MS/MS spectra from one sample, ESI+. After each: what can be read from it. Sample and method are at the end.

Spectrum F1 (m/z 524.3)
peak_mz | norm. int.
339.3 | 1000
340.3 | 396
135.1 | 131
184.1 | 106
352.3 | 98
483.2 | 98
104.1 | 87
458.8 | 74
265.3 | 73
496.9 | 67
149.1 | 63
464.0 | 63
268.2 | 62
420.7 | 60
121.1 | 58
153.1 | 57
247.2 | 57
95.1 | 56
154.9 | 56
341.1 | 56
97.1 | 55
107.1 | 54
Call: Ion formula probably C24H47NO9P+. tR 373 s.

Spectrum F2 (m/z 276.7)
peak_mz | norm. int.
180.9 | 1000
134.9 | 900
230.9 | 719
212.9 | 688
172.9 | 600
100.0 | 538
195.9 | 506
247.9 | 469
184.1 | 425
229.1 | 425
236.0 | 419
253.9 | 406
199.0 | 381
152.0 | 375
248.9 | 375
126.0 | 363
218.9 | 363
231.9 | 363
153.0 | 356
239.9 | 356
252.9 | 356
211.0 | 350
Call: Likely inorganic or metal-containing ion. tR 373 s.

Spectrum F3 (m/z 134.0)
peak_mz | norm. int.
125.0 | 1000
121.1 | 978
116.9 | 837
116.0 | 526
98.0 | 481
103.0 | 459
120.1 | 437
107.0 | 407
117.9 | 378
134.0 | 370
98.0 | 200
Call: Likely inorganic or metal-containing ion. A better scan would help confirm this. tR 373 s.

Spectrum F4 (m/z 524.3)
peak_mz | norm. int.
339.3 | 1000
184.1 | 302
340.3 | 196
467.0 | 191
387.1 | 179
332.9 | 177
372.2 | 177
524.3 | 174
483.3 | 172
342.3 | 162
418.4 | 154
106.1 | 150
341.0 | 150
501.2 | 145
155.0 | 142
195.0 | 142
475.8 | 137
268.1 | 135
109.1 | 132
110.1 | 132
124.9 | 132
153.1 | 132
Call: Ion formula probably C24H47NO9P+. A better scan would help confirm this. tR 374 s.

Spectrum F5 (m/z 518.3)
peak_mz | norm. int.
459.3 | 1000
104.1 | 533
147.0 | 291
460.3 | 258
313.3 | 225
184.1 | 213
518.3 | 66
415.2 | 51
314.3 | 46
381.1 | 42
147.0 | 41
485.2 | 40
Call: Composition C24H50NNaO7P+; not identified further. Class: Glycerophospholipids. tR 378 s.

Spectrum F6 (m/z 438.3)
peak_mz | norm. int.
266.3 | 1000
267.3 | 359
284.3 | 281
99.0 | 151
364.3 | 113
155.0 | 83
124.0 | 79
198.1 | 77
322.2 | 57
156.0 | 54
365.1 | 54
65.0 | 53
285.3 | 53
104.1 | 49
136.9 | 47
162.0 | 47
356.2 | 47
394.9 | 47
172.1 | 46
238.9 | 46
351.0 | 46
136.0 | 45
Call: Ion formula probably C21H45NO6P+. tR 382 s.

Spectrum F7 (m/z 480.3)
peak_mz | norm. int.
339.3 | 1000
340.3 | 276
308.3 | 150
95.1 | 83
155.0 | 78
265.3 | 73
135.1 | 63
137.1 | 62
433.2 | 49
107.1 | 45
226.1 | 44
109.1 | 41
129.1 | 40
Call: Ion formula probably C23H47NO7P+. tR 382 s.

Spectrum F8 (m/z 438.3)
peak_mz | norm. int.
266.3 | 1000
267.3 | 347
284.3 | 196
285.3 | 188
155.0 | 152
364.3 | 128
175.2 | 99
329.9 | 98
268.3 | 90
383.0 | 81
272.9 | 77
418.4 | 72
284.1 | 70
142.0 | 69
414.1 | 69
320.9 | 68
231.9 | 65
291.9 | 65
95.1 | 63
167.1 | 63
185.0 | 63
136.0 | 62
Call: Ion formula probably C21H45NO6P+. tR 382 s.

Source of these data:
Sample origin: Homo sapiens
MS platform: maXis
Preparation in this study: Sputum extracted sequentially with ethyl acetate then methanol, dried, redissolved in methanol. Bruker maXis qTOF, water/acetonitrile gradient with 0.1% formic acid, positive mode data-dependent MS/MS.
Study design: Longitudinal sputum samples from a single cystic fibrosis patient over about four years, covering four pulmonary exacerbation events. The study asks whether lipids and other metabolites track exacerbation, treatment and stable states in this individual.
Material: sputum
Extract: ethyl acetate then methanol
Clinical group: cystic fibrosis
Method: maXis qTOF, positive mode
Study: 4y longitudinal
Repository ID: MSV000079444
